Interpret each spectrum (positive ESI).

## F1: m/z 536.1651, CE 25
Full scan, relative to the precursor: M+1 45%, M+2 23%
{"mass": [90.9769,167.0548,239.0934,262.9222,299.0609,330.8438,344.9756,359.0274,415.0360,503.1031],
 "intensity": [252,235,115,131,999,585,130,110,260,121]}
Likely siloxane background ion. Confidence 0.95. Retention 223 s.

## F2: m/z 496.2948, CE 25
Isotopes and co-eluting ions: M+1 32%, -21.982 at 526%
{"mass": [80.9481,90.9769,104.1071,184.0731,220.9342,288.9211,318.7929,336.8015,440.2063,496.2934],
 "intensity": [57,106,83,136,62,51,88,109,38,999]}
Ion formula probably C28H44NNaO3P+. Another ion of the same compound would help confirm this. Retention 215 s.

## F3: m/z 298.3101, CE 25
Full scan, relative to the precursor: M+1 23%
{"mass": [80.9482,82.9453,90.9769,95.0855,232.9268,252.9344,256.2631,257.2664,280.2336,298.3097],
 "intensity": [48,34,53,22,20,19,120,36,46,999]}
Ion formula probably C19H40NO+. This scan alone may not settle the call. Retention 225 s.

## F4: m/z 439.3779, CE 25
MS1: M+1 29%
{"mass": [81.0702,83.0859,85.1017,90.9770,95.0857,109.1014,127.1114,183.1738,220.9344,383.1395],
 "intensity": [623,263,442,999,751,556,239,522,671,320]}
Fragments with one fitting formula: 127.1114 C8H15O+, 109.1014 C8H13+, 95.0857 C7H11+, 85.1017 C6H13+, 83.0859 C6H11+, 81.0702 C6H9+. Retention 218 s.

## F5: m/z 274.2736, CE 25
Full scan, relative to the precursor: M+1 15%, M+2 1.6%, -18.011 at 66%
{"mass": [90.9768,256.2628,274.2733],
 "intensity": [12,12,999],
 "annotation": ["","C16H34NO+ (H2O lost)","precursor"]}
Ion formula C16H36NO2+; adduct and structure open. This scan alone may not settle the call. Confidence 0.98. Retention 211 s.
Chance of each structure: Palmitic acid, CCCCCCCCCCCCCCCC(=O)O as [M+NH4]+, p=0.30; Lauryldiethanolamine, CCCCCCCCCCCCN(CCO)CCO as [M+H]+, p=0.05; not listed, p=0.65

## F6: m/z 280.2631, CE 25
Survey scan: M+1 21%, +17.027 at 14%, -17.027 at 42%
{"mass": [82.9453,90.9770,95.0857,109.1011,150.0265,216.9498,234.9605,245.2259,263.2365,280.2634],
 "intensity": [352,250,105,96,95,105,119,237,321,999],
 "annotation": ["","","C7H11+ (C11H23NO lost)","C8H13+ (C10H21NO lost)","","","","C18H29+ (H2O + NH3 lost)","C18H31O+ (NH3 lost)","precursor"]}
Ion formula C18H34NO+; adduct and structure open. This scan alone may not settle the call. Confidence 0.96. Retention 221 s.

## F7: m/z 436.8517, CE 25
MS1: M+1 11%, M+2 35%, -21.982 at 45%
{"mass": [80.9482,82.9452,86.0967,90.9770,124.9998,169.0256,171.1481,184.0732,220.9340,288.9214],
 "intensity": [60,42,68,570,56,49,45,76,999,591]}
Likely inorganic or metal-containing ion. Confidence 0.80. Retention 212 s.

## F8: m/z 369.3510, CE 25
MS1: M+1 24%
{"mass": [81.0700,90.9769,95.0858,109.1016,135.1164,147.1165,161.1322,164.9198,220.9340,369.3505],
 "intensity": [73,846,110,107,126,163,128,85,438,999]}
Ion formula probably C27H45+. Retention 225 s.

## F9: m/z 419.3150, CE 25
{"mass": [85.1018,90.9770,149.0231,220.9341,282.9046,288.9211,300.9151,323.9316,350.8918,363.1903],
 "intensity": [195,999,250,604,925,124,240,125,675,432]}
Ion formula C26H43O4+; adduct and structure open. Much of the strong signal is not assigned to this ion. The spectrum may be mixed. Retention 218 s.

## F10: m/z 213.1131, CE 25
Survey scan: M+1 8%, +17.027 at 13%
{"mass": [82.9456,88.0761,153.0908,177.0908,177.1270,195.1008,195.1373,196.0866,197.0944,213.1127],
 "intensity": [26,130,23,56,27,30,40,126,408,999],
 "annotation": ["","","","","","","","C12H10N3+ (NH3 lost)","C12H11N3+•","precursor"]}
Ion C12H13N4+, likely [M+H]+ of C12H12N4; structure open. Confidence 0.85. Retention 217 s.
Chance of each structure for C12H12N4 [M+H]+: carbazole-3,6,9-triamine, Nc1ccc2c(c1)c1cc(N)ccc1n2N, p=0.13; carbazole-2,7,9-triamine, Nc1ccc2c3ccc(N)cc3n(N)c2c1, p=0.10; 5,10-dihydrophenazine-2,8-diamine, Nc1ccc2c(c1)Nc1cc(N)ccc1N2, p=0.05; biphenylene-2,3,6,7-tetramine, Nc1cc2c(cc1N)-c1cc(N)c(N)cc1-2, p=0.05; not listed, p=0.67

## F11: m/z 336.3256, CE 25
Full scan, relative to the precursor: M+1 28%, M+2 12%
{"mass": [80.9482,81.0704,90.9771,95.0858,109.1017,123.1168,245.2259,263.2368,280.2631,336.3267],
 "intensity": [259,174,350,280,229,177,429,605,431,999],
 "annotation": ["","C6H9+","","C7H11+","C8H13+","C9H15+","","C18H31O+ (C4H11N lost)","C18H34NO+ (C4H8 lost)","precursor"]}
Ion formula probably C22H42NO+. Confidence 0.70. Retention 221 s.

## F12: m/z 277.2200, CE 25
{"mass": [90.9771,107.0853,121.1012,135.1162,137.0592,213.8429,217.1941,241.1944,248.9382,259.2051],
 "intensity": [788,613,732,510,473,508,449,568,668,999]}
Not annotated. Retention 210 s.

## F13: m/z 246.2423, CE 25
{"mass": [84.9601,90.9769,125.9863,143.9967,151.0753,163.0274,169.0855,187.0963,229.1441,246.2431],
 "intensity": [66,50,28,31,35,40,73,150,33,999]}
Ion formula probably C14H32NO2+. This spectrum alone may not be enough to confirm it. The spectrum may be mixed. Retention 217 s.

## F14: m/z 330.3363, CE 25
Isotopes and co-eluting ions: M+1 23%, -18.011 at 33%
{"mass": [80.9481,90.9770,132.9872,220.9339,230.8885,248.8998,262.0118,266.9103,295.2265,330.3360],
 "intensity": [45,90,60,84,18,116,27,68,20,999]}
Ion formula probably C20H44NO2+. This spectrum alone may not be enough to confirm it. Retention 211 s.

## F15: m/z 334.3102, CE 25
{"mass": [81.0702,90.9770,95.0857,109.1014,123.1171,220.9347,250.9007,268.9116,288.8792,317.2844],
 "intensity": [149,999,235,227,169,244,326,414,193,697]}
Mass differences fit NH3 to 317.2844. Fragments with one fitting formula: 123.1171 C9H15+, 109.1014 C8H13+, 95.0857 C7H11+, 81.0702 C6H9+. The spectrum may be mixed. Retention 214 s.

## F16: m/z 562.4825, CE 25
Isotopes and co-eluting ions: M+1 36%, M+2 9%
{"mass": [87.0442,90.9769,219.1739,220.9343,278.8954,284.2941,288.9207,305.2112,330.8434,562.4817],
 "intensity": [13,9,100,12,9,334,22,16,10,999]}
Candidate ion formulas, none certain: C35H64NO4+ 0.82. Assuming C35H64NO4+: fragments: 305.2112 C19H29O3+, 284.2941 C18H38NO+, 219.1739 C15H23O+. Retention 211 s.

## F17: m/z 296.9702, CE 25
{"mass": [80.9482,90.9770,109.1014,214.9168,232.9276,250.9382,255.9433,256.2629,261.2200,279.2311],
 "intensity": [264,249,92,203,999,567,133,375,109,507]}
Unassigned. The spectrum may be mixed. Retention 220 s.

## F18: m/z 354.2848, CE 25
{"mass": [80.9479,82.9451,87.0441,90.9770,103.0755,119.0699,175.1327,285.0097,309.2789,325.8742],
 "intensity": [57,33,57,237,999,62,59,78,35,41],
 "annotation": ["","","C4H7O2+","","C5H11O2+","C5H11O3+","C9H19O3+ (C8H21NO3 lost)","","",""]}
Ion formula probably C17H40NO6+. Confidence 0.67. Retention 211 s.
Chance of each structure for C17H36O6 [M+NH4]+: CCCCOCCOCCOCOCCOCCOCCCC, p=0.34; not listed, p=0.66

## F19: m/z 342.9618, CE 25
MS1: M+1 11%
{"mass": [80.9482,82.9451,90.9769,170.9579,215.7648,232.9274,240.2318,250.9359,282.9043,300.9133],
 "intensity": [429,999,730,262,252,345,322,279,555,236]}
Likely inorganic or metal-containing ion. Confidence 0.80. Retention 222 s.

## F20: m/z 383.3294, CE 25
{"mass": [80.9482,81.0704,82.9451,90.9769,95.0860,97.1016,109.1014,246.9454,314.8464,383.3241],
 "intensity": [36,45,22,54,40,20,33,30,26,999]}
Fragments with one fitting formula: 109.1014 C8H13+, 97.1016 C7H13+, 95.0860 C7H11+, 81.0704 C6H9+. The spectrum may be mixed. Retention 215 s.

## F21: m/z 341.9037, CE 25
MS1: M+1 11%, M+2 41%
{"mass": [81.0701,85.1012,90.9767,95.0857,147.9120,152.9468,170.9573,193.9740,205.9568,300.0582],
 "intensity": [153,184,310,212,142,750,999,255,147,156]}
Likely inorganic or metal-containing ion. Confidence 0.80. Retention 223 s.

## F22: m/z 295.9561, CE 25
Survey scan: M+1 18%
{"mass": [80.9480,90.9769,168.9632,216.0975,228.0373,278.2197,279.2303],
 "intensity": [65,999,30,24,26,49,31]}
Likely inorganic or metal-containing ion. Confidence 0.80. Retention 224 s.

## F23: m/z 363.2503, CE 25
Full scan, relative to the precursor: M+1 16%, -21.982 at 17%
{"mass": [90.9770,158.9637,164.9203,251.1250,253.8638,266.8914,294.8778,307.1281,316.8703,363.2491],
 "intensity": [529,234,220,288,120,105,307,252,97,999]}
Ion formula probably C20H36NaO4+. Much of the strong signal is not assigned to this ion. Retention 216 s.

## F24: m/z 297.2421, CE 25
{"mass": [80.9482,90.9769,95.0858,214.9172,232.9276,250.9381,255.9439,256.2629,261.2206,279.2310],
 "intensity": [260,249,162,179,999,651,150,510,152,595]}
Ion formula probably C18H33O3+. This spectrum alone may not be enough to confirm it. Much of the strong signal is not assigned to this ion. The spectrum may be mixed. Retention 219 s.

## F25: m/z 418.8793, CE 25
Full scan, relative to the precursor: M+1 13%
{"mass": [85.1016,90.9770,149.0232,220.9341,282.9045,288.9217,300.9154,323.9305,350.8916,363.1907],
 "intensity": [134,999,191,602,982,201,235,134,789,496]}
Likely inorganic or metal-containing ion. Confidence 0.80. Retention 213 s.

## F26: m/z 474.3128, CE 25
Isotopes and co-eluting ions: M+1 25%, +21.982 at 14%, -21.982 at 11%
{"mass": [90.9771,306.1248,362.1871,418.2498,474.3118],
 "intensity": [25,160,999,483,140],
 "annotation": ["","C16H21NO3P+ (C12H24 lost)","C20H29NO3P+ (C8H16 lost)","C24H37NO3P+ (C4H8 lost)","precursor"]}
Ion formula probably C28H45NO3P+. Class: Benzene and substituted derivatives. Confidence 0.72. Retention 213 s.
Chance of each structure for C28H44NO3P [M+H]+: CC(C)(C)c1ccc(OP(N)(=O)Oc2ccc(C(C)(C)C)cc2C(C)(C)C)c(C(C)(C)C)c1 (in silico), p=0.18; not listed, p=0.82

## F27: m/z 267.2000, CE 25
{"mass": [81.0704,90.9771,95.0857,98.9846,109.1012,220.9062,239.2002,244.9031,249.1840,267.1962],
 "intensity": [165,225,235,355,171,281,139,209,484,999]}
No annotation. Retention 215 s.

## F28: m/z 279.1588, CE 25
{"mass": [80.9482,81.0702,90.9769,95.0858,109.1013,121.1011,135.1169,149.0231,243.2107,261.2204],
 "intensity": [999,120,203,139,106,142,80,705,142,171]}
Ion formula probably C16H23O4+. The spectrum may be mixed. Retention 219 s.

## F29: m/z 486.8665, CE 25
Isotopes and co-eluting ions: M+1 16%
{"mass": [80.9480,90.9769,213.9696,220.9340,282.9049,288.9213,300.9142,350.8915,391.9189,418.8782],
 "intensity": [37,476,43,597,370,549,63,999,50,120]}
Likely inorganic or metal-containing ion. Confidence 0.80. Retention 213 s.

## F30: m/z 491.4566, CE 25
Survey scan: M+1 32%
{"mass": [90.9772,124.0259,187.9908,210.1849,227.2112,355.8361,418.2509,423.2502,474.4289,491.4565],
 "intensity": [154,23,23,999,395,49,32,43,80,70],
 "annotation": ["","","","C13H24NO+","C13H27N2O+","","","","","precursor"]}
Ion C31H59N2O2+, likely [M+H]+ of C31H58N2O2; structure open. Confidence 0.73. Retention 217 s.

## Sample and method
Sample origin: Homo sapiens
Acquired on: ABI Sciex 6600 TripleTOF
Study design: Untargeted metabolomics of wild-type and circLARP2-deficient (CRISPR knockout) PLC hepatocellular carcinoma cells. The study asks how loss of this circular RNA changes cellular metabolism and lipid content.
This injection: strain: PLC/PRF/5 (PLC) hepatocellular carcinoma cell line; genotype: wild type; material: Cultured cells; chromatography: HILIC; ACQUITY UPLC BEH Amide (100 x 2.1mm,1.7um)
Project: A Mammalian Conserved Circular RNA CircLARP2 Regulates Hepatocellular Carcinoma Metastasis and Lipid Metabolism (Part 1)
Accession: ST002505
